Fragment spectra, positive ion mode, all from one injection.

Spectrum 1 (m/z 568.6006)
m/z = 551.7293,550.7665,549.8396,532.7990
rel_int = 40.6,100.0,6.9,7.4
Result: Composition C37H78NO2+; not identified further. This scan alone may not settle the call. Retention 3514 s.

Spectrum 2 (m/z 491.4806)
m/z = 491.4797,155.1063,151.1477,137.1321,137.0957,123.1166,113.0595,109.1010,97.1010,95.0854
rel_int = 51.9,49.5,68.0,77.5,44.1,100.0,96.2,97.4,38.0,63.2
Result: Ion C33H63O2+, likely [M+H]+ of C33H62O2; structure open. Confidence 0.79. Retention 3517 s.
Ranked candidates for C33H62O2 [M+H]+: CCCCCCCCCCCCCCCCCCCCCCCCCCCCC1=CC(C)OC1=O (in silico) (0.13) | none of these (0.87)
Peak formulas, by exact mass: 95.0854 = C7H11+ | 97.1010 = C7H13+ | 109.1010 = C8H13+ | 113.0595 = C6H9O2+ | 123.1166 = C9H15+ | 137.0957 = C9H13O+ | 137.1321 = C10H17+ | 151.1477 = C11H19+ | 155.1063 = C9H15O2+ | 491.4797 = precursor

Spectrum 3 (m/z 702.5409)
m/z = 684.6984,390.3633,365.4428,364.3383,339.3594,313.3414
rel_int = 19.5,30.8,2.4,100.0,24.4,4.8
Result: Ion formula probably C39H77NO7P+. Much of the strong signal is not assigned to this ion. Retention 3519 s.

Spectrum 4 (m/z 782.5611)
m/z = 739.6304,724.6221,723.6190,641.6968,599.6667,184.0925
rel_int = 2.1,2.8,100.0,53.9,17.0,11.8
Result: Ion formula probably C44H81NO8P+. This scan alone may not settle the call. Much of the strong signal is not assigned to this ion. Retention 3520 s.

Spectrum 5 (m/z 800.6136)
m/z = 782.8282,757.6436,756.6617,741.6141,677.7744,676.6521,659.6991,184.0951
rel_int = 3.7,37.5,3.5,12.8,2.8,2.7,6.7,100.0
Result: Ion formula probably C45H87NO8P+. Retention 3529 s.
Peak formulas, by exact mass: 184.0951 = C9H14NO3+ | 741.6141 = C44H86O6P+

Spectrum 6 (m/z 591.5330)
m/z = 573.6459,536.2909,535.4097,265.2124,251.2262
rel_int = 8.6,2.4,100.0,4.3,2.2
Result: Ion formula probably C38H71O4+. Much of the strong signal is not assigned to this ion. Retention 3531 s.

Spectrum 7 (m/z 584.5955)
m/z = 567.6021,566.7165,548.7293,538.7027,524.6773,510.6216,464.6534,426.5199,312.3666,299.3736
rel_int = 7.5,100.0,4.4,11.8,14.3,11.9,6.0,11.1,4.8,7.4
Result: Ion formula probably C37H78NO3+. This ion alone may not settle the call. Much of the strong signal is not assigned to this ion. Retention 3532 s.

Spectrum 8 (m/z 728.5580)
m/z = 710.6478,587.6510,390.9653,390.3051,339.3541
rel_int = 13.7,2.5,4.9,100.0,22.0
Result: Composition C41H79NO7P+; not identified further. Class: Glycerophospholipids. This scan alone may not settle the call. Confidence 0.95. Retention 3550 s.

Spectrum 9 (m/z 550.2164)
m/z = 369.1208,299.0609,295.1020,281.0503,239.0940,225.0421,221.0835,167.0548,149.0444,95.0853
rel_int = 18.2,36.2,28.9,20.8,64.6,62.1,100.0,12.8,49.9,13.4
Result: Fragments with one fitting formula: 95.0853 C7H11+. Retention 3566 s.

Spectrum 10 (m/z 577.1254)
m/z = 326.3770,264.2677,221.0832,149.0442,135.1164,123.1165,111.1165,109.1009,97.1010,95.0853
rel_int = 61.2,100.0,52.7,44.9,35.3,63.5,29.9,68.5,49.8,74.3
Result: Fragments with one fitting formula: 135.1164 C10H15+, 123.1165 C9H15+, 111.1165 C8H15+, 109.1009 C8H13+, 97.1010 C7H13+, 95.0853 C7H11+. Retention 3567 s.

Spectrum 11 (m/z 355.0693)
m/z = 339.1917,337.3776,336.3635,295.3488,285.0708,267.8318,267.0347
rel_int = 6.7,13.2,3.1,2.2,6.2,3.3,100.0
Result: Reads as siloxane background ion. This scan alone may not settle the call. Confidence 0.93. Retention 3570 s.

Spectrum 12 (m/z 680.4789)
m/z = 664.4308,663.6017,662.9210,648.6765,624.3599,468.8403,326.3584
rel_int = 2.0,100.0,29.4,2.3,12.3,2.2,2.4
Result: Ion formula probably C42H67NO4P+. This ion alone may not settle the call. Much of the strong signal is not assigned to this ion. Retention 3572 s.

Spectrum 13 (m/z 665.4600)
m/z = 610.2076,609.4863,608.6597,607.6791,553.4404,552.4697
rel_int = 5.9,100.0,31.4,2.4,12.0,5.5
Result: Ion formula probably C42H64O4P+. What was isolated is the M+2 isotope of that ion. Retention 3572 s.

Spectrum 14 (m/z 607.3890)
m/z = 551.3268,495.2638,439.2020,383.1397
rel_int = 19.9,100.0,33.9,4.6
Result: Ion C38H56O4P+, likely [M+H]+ of C38H55O4P; structure open. Class: Organic phosphoric acids and derivatives. Confidence 0.88. Retention 3574 s.
Ranked candidates for C38H55O4P [M+H]+: CC(C)(C)c1ccc(OP(=O)(Oc2ccc(C(C)(C)C)cc2C(C)(C)C)Oc2ccc(C(C)(C)C)cc2C(C)(C)C)cc1 (in silico) (0.16) | (2-tert-butylphenyl) bis(2,4-ditert-butylphenyl) phosphate, CC(C)(C)c1ccc(OP(=O)(Oc2ccccc2C(C)(C)C)Oc2ccc(C(C)(C)C)cc2C(C)(C)C)c(C(C)(C)C)c1 (0.04) | none of these (0.80)
Peak formulas, by exact mass: 383.1397 = C22H24O4P+ | 439.2020 = C26H32O4P+ | 495.2638 = C30H40O4P+ | 551.3268 = C34H48O4P+

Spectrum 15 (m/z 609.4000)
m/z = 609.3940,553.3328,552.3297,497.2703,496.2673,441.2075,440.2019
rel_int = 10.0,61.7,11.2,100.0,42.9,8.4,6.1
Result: Formula candidates: C34H57O9+ (score 0.18, explains 81%). Retention 3581 s.

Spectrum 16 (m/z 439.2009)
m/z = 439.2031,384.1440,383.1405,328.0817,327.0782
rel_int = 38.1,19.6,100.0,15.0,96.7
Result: Ion C26H32O4P+, likely [M+H]+ of C26H31O4P; structure open. Confidence 0.78. Retention 3583 s.
Ranked candidates for C26H31O4P [M+H]+: bis(4-tert-butylphenyl) phenyl phosphate, CC(C)(C)c1ccc(OP(=O)(Oc2ccccc2)Oc2ccc(C(C)(C)C)cc2)cc1 (0.30) | bis(2-tert-butylphenyl) phenyl phosphate, CC(C)(C)c1ccccc1OP(=O)(Oc1ccccc1)Oc1ccccc1C(C)(C)C (0.12) | (2,4-ditert-butylphenyl) diphenyl phosphate, CC(C)(C)c1ccc(OP(=O)(Oc2ccccc2)Oc2ccccc2)c(C(C)(C)C)c1 (0.03) | none of these (0.55)
Peak formulas, by exact mass: 327.0782 = C18H16O4P+ | 383.1405 = C22H24O4P+ | 439.2031 = precursor

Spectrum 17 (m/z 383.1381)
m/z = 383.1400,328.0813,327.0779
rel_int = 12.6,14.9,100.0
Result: Tentatively (2-tert-butylphenyl) diphenyl phosphate, CC(C)(C)c1ccccc1OP(=O)(Oc1ccccc1)Oc1ccccc1 or a related isomer (C22H23O4P, [M+H]+). Confidence 0.51. Retention 3588 s.
Ranked candidates for C22H23O4P [M+H]+: (2-tert-butylphenyl) diphenyl phosphate, CC(C)(C)c1ccccc1OP(=O)(Oc1ccccc1)Oc1ccccc1 (0.21) | (4-tert-butylphenyl) diphenyl phosphate, CC(C)(C)c1ccc(OP(=O)(Oc2ccccc2)Oc2ccccc2)cc1 (0.21) | none of these (0.58)
Peak formulas, by exact mass: 327.0779 = C18H16O4P+ | 383.1400 = precursor

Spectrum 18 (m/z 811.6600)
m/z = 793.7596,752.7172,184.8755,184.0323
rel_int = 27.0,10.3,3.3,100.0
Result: Ion formula probably C47H92N2O6P+. This scan alone may not settle the call. Retention 3597 s.

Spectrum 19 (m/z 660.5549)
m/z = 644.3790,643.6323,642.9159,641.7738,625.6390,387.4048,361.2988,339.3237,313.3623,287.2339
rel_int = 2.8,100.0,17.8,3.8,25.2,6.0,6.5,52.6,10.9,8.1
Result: Composition C41H74NO5+; not identified further. This scan alone may not settle the call. Much of the strong signal is not assigned to this ion. Retention 3625 s.

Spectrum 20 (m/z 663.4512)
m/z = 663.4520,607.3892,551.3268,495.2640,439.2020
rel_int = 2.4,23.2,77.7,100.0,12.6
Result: [M+H]+ of C42H63O4P; probably Tris(2,4-di-tert-butylphenyl)phosphate, CC(C)(C)c1ccc(OP(=O)(Oc2ccc(C(C)(C)C)cc2C(C)(C)C)Oc2ccc(C(C)(C)C)cc2C(C)(C)C)c(C(C)(C)C)c1 or a near isomer. Class: Organic phosphoric acids and derivatives. Confidence 0.75. Retention 3627 s.
Ranked candidates for C42H63O4P [M+H]+: Tris(2,4-di-tert-butylphenyl)phosphate, CC(C)(C)c1ccc(OP(=O)(Oc2ccc(C(C)(C)C)cc2C(C)(C)C)Oc2ccc(C(C)(C)C)cc2C(C)(C)C)c(C(C)(C)C)c1 (0.40) | tris(3,5-ditert-butylphenyl) phosphate, CC(C)(C)c1cc(OP(=O)(Oc2cc(C(C)(C)C)cc(C(C)(C)C)c2)Oc2cc(C(C)(C)C)cc(C(C)(C)C)c2)cc(C(C)(C)C)c1 (0.04) | none of these (0.56)
Peak formulas, by exact mass: 439.2020 = C26H32O4P+ | 495.2640 = C30H40O4P+ | 551.3268 = C34H48O4P+ | 607.3892 = C38H56O4P+ | 663.4520 = precursor

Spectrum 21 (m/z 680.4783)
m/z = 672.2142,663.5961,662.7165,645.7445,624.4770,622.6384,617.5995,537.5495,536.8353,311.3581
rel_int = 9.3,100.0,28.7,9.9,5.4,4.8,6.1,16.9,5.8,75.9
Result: Ion formula probably C42H67NO4P+. This ion alone may not settle the call. Much of the strong signal is not assigned to this ion. Retention 3632 s.

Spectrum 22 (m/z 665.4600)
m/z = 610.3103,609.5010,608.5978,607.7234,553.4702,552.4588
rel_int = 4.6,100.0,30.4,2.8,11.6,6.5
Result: Ion formula probably C42H64O4P+. What was isolated is the M+2 isotope of that ion. Retention 3633 s.

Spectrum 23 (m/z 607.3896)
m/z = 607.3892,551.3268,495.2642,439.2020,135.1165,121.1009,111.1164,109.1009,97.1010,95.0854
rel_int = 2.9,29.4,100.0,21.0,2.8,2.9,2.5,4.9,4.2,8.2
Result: Ion C38H56O4P+, likely [M+H]+ of C38H55O4P; structure open. Confidence 0.81. Retention 3636 s.
Ranked candidates for C38H55O4P [M+H]+: CC(C)(C)c1ccc(OP(=O)(Oc2ccc(C(C)(C)C)cc2C(C)(C)C)Oc2ccc(C(C)(C)C)cc2C(C)(C)C)cc1 (in silico) (0.15) | (2-tert-butylphenyl) bis(2,4-ditert-butylphenyl) phosphate, CC(C)(C)c1ccc(OP(=O)(Oc2ccccc2C(C)(C)C)Oc2ccc(C(C)(C)C)cc2C(C)(C)C)c(C(C)(C)C)c1 (0.06) | none of these (0.79)
Peak formulas, by exact mass: 95.0854 = C7H11+ | 97.1010 = C7H13+ | 109.1009 = C8H13+ | 439.2020 = C26H32O4P+ | 495.2642 = C30H40O4P+ | 551.3268 = C34H48O4P+ | 607.3892 = precursor

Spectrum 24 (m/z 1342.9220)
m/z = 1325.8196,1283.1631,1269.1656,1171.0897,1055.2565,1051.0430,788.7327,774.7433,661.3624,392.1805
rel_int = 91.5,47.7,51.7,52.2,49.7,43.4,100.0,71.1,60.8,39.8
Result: Ion formula probably C84H130NO8P2+. This ion alone may not settle the call. Much of the strong signal is not assigned to this ion. Retention 3637 s.

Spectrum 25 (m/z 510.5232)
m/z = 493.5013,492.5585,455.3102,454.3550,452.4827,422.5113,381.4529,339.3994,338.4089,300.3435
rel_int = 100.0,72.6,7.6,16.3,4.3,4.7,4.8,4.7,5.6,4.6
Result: Ion formula probably C33H68NO2+. Retention 3644 s.

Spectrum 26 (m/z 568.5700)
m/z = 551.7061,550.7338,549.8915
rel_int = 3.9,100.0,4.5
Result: Reads as inorganic or metal-containing ion. This scan alone may not settle the call. Confidence 0.75. Retention 3649 s.

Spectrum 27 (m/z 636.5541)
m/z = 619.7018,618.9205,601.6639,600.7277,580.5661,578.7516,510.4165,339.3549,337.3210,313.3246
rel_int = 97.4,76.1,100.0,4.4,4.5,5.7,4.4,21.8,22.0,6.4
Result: Reads as inorganic or metal-containing ion. This scan alone may not settle the call. Confidence 0.78. Retention 3650 s.

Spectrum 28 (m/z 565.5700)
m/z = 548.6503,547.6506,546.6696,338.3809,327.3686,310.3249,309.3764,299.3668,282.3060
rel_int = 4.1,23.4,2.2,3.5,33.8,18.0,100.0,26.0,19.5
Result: Composition C36H73N2O2+; not identified further. This scan alone may not settle the call. Much of the strong signal is not assigned to this ion. Retention 3655 s.

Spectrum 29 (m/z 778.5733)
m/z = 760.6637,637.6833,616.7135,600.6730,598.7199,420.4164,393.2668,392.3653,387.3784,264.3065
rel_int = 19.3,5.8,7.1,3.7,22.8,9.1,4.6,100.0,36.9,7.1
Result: Ion formula probably C45H81NO7P+. Retention 3656 s.
Peak formulas, by exact mass: 420.4164 = C28H54NO+

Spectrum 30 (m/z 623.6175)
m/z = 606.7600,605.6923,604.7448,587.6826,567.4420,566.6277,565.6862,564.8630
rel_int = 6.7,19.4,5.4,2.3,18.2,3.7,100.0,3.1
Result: Reads as inorganic or metal-containing ion. This scan alone may not settle the call. Confidence 0.77. Retention 3658 s.

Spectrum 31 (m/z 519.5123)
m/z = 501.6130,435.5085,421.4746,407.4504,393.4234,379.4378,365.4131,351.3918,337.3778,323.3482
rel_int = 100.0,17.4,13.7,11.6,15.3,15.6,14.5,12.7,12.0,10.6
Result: Ion formula probably C35H67O2+. This scan alone may not settle the call. Much of the strong signal is not assigned to this ion. Retention 3667 s.

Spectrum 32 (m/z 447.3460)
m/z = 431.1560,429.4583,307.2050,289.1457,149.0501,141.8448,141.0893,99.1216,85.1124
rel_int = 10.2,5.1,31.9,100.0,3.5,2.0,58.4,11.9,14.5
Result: Ion formula probably C28H47O4+. This scan alone may not settle the call. Much of the strong signal is not assigned to this ion. Retention 3673 s.

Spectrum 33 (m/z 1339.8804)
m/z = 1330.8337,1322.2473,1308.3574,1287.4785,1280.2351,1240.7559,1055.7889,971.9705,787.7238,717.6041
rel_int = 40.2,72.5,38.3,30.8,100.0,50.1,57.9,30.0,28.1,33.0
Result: Ion formula probably C68H127N2O23+. This ion alone may not settle the call. Much of the strong signal is not assigned to this ion. Retention 3676 s.

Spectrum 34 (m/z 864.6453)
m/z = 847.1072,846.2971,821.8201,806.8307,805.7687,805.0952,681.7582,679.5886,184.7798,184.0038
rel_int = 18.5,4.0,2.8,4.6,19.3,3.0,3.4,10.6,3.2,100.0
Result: Tentatively the lipid PC 42:5 (C50H90NO8P, [M+H]+). This scan alone may not settle the call. Confidence 0.67. Retention 3683 s.

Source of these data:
Source: Homo sapiens
Acquired on: LTQ Orbitrap Velos
Treatment: icMERS-CoV infection
Method: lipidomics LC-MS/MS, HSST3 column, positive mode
Time: 0 h
Material: primary lung fibroblasts
Study: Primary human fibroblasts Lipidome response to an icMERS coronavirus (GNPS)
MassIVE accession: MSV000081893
